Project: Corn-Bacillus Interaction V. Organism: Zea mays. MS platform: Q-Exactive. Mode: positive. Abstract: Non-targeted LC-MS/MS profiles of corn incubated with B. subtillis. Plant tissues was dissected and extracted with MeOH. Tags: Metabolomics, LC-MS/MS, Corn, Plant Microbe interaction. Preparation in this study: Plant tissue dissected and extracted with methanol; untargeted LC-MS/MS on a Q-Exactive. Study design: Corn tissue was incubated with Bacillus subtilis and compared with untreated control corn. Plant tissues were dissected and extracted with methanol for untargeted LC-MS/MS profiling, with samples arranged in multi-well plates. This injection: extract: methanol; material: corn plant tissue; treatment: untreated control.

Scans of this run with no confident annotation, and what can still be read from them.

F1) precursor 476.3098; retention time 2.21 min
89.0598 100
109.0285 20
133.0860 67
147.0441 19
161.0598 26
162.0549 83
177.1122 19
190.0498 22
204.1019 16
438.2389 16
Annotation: Fragments with one fitting formula: 89.0598 C4H9O2+. No confident formula. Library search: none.

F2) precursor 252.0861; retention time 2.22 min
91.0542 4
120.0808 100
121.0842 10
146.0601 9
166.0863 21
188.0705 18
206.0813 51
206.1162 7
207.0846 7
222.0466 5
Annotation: Likely n-carboxyacetyl-d-phenylalanine, O=C(O)CC(=O)NC(Cc1ccccc1)C(=O)O (C12H13NO5, [M+H]+). Likely class: Carboxylic acids and derivatives.
Peak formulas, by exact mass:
206.0813 = C11H12NO3+ loss of CH2O2
188.0705 = C11H10NO2+ loss of CH2O2 + H2O
166.0863 = C9H12NO2+ from *NC(Cc1ccccc1)C(=O)O
146.0601 = C9H8NO+
120.0808 = C8H10N+ phenylalanine immonium
91.0542 = C7H7+ benzyl/tropylium
Chance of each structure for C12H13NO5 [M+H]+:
n-carboxyacetyl-d-phenylalanine, O=C(O)CC(=O)NC(Cc1ccccc1)C(=O)O, p=73%
other, p=27%

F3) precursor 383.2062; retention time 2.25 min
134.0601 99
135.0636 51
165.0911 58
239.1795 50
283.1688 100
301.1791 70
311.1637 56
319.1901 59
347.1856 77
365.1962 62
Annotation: Ion C20H31O7+, likely [M+H]+ of C20H30O7; structure open.
Peak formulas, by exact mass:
365.1962 = C20H29O6+ loss of H2O
347.1856 = C20H27O5+ loss of 2 H2O
319.1901 = C19H27O4+ loss of CH2O2 + H2O
311.1637 = C20H23O3+ loss of H8O4
301.1791 = C19H25O3+ loss of CH6O4
283.1688 = C19H23O2+
239.1795 = C18H23+
165.0911 = C10H13O2+

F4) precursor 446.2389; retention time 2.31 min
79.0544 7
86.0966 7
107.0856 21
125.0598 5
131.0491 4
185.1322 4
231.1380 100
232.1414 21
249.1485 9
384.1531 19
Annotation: Ion C21H36NO9+, likely [M+NH4]+ of C21H32O9; structure open.
Peak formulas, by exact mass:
249.1485 = C15H21O3+
231.1380 = C15H19O2+
185.1322 = C14H17+
131.0491 = C9H7O+
125.0598 = C7H9O2+
107.0856 = C8H11+
79.0544 = C6H7+

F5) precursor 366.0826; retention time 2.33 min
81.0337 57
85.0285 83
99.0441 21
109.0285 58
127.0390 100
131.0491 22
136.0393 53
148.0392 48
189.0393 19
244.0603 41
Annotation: Best ion formula, uncertain: C16H16NO9+. This ion alone may not settle the call.
Peak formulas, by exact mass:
244.0603 = C13H10NO4+
189.0393 = C7H9O6+
148.0392 = C8H6NO2+
136.0393 = C7H6NO2+
131.0491 = C9H7O+
127.0390 = C6H7O3+
109.0285 = C6H5O2+
99.0441 = C5H7O2+
85.0285 = C4H5O2+
81.0337 = C5H5O+

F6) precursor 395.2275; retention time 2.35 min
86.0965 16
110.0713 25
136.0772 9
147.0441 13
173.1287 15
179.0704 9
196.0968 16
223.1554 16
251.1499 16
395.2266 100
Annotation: Best ion formula, uncertain: C17H32N4NaO5+. This ion alone may not settle the call.
Peak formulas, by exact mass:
395.2266 = C17H32N4NaO5+ (precursor)
251.1499 = C12H19N4O2+
196.0968 = C10H14NO3+
179.0704 = C10H11O3+
173.1287 = C8H17N2O2+
147.0441 = C9H7O2+
110.0713 = C5H8N3+
86.0965 = C5H12N+

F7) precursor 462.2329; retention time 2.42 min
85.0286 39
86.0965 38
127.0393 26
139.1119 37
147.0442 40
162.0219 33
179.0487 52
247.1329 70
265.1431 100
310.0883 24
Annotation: Composition C21H36NO10+; not identified further. This scan alone may not settle the call.
Peak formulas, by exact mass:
265.1431 = C15H21O4+
247.1329 = C15H19O3+
179.0487 = C13H7O+
147.0442 = C9H7O2+
139.1119 = C9H15O+
127.0393 = C6H7O3+
85.0286 = C4H5O2+

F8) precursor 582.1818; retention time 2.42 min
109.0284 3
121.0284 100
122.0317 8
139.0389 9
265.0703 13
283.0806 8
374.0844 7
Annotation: Ion C26H32NO14+, likely [M+NH4]+ of C26H28O14; structure open.
Peak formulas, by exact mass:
283.0806 = C13H15O7+
265.0703 = C13H13O6+
139.0389 = C7H7O3+
121.0284 = C7H5O2+
Chance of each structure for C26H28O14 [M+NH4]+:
O=C1OCC2OC(Oc3ccc(cc3)C(=O)OCC3OC(Oc4ccc1cc4)C(O)C(O)C3O)C(O)C(O)C2O (in silico), p=9%
O=C(OCC1OC2OC3C(OC(COC(=O)c4ccc(O)cc4)C(O)C3O)OC2C(O)C1O)c1ccc(O)cc1 (in silico), p=3%
other, p=88%
